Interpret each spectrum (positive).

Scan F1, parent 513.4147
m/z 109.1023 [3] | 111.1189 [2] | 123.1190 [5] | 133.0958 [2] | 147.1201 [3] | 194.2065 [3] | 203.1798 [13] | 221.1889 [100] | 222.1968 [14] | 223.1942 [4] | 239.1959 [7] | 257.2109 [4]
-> Ion formula probably C30H57O6+. RT 0.8 min. Energy setting: 20.
Peaks: 203.1798 C15H23+; 221.1889 C15H25O+; 257.2109 C15H29O3+

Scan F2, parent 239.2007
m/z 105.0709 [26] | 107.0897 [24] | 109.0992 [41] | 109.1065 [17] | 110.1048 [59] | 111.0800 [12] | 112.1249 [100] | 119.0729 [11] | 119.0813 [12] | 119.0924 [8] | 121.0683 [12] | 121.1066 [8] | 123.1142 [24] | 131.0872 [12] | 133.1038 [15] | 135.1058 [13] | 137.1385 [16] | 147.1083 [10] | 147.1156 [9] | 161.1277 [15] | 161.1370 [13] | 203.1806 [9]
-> Ion formula probably C15H27O2+. Much of the strong signal is not assigned to this ion. RT 0.8 min. Energy setting: 20.

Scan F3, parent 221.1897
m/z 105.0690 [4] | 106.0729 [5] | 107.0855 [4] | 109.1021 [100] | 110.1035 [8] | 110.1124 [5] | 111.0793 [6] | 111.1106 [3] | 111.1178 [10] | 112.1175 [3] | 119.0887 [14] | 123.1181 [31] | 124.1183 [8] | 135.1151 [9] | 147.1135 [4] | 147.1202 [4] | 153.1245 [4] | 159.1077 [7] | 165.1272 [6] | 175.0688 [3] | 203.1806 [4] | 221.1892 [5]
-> The ion is C15H25O+. This scan alone may not settle the call. RT 0.8 min. Energy setting: 20.
Peaks: 107.0855 C8H11+; 109.1021 C8H13+; 111.1178 C8H15+; 165.1272 C11H17O+; 221.1892 C15H25O+ precursor

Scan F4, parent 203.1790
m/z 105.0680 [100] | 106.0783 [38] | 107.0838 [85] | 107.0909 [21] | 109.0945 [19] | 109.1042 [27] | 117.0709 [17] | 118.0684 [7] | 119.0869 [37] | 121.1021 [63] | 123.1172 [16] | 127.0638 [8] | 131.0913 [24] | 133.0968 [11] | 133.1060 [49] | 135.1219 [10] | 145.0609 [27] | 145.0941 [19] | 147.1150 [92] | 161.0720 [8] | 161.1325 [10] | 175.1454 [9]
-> The ion is C15H23+. This scan alone may not settle the call. Much of the strong signal is not assigned to this ion. RT 0.8 min. Energy setting: 20.

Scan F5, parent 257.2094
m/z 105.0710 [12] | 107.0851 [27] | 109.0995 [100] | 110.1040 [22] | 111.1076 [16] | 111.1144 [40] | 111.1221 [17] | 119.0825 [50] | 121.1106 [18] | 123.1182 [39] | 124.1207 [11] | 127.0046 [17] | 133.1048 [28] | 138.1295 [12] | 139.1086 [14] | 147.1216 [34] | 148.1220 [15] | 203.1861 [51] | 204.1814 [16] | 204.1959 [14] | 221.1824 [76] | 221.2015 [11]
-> Ion formula probably C15H29O3+. Another ion of the same compound would help confirm this. Much of the strong signal is not assigned to this ion. RT 0.8 min. Energy setting: 20.

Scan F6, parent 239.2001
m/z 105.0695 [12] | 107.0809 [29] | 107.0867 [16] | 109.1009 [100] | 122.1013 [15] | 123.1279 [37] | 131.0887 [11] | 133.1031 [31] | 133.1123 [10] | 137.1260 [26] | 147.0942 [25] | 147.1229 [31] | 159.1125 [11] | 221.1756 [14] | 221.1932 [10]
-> Ion formula probably C15H27O2+. Much of the strong signal is not assigned to this ion. RT 0.8 min. Energy setting: 20.

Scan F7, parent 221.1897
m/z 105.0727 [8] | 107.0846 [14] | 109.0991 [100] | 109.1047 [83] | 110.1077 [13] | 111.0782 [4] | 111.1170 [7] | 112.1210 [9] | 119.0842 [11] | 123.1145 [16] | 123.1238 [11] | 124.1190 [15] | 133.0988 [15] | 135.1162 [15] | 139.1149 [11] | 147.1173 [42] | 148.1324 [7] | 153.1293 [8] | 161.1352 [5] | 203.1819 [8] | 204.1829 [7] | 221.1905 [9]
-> The ion is C15H25O+. This scan alone may not settle the call. Much of the strong signal is not assigned to this ion. RT 0.8 min. Energy setting: 20.

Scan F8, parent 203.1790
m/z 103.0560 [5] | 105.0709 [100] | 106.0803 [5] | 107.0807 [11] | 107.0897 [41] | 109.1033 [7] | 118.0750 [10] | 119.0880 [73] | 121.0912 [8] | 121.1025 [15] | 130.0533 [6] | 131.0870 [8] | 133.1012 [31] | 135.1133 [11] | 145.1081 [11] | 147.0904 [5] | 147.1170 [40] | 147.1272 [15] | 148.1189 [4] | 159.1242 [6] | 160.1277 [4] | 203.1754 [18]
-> The ion is C15H23+. This scan alone may not settle the call. RT 0.8 min. Energy setting: 20.

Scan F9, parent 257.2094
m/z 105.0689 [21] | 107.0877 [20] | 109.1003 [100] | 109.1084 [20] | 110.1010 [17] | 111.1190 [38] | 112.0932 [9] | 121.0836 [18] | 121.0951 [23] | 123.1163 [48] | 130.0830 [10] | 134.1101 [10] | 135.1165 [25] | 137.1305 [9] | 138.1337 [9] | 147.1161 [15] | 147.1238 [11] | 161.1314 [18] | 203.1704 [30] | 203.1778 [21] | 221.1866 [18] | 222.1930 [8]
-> Ion formula probably C15H29O3+. Another ion of the same compound would help confirm this. RT 0.8 min. Energy setting: 20.

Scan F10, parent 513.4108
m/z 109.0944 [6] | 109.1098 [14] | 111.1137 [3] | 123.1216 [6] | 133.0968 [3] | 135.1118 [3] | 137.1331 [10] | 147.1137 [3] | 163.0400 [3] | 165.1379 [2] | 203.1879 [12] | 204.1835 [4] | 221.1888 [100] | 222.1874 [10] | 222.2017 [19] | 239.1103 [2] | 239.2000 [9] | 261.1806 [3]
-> Ion formula probably C30H57O6+. This scan alone may not settle the call. RT 0.8 min. Energy setting: 20.
Peaks: 137.1331 C10H17+; 221.1888 C15H25O+; 239.2000 C15H27O2+

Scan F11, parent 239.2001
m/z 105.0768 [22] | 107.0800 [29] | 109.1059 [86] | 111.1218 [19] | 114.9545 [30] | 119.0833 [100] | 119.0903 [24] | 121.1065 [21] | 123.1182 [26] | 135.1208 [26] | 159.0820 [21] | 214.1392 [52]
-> The ion is C15H27O2+. This scan alone may not settle the call. Much of the strong signal is not assigned to this ion. RT 0.8 min. Energy setting: 20.

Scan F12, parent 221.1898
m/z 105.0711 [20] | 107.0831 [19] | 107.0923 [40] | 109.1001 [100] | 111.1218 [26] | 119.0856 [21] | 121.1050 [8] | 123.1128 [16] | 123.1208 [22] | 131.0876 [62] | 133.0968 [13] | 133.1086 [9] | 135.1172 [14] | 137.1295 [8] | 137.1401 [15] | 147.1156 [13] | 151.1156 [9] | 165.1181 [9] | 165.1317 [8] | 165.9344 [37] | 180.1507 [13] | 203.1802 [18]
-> The ion is C15H25O+. Much of the strong signal is not assigned to this ion. RT 0.8 min. Energy setting: 20.

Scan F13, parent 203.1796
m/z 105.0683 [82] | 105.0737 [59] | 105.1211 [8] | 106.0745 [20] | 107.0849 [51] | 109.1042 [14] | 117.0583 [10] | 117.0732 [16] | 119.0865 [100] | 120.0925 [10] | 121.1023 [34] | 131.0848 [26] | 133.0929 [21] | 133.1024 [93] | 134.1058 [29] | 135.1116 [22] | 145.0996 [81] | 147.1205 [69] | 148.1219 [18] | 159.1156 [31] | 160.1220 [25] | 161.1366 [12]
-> Ion formula probably C15H23+. This scan alone may not settle the call. Much of the strong signal is not assigned to this ion. RT 0.8 min. Energy setting: 20.

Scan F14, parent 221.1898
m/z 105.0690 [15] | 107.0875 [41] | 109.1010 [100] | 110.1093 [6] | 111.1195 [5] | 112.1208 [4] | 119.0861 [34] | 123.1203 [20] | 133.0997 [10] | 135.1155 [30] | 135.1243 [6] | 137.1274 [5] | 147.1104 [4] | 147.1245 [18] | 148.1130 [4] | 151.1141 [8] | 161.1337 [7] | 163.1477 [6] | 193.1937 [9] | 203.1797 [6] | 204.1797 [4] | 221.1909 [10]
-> The ion is C15H25O+. This scan alone may not settle the call. RT 0.8 min. Energy setting: 20.
Peaks: 105.0690 C8H9+; 109.1010 C8H13+; 119.0861 C9H11+; 163.1477 C12H19+; 203.1797 C15H23+; 221.1909 C15H25O+ precursor

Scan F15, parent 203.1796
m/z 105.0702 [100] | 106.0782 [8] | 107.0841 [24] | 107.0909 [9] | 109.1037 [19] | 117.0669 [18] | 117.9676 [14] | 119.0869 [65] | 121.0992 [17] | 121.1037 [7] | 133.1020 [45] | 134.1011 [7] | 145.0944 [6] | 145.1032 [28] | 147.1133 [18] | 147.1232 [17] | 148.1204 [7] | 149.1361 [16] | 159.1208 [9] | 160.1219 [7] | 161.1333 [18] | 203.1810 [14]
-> Ion formula probably C15H23+. This scan alone may not settle the call. RT 0.8 min. Energy setting: 20.

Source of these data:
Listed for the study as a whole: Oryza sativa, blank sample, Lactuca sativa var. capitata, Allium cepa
Instrument: Waters Xevo G2 Q-Tof
Sample: tissue: leaf, stem; organism: Lindera praecox
Study: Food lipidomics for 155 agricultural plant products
